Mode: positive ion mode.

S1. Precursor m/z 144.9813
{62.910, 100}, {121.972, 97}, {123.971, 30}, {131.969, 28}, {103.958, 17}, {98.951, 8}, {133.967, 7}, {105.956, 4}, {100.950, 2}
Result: Likely inorganic or metal-containing ion. Observed at 929 s.

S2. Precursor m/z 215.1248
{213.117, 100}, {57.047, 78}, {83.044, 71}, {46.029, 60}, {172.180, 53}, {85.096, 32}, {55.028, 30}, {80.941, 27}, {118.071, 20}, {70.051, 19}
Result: Small ions: 55.028 C2H3N2+. Observed at 930 s.

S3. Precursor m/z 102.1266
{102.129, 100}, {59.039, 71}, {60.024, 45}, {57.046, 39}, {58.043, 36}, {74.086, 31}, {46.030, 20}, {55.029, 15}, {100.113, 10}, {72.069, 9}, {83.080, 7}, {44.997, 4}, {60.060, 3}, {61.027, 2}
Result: Not annotated. Observed at 935 s.

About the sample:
Source: Taonia atomaria
MS platform: LCMS-qTOF
Preparation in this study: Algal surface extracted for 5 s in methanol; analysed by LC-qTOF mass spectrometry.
Study design: Surface metabolites of the brown alga Taonia atomaria were extracted by a brief methanol dip as part of the EMBRC-France EMPREINTES project.
Extract: methanol, 5 s surface dip
Material: algal surface extract
Project: Taonia atomaria EMPREINTES project
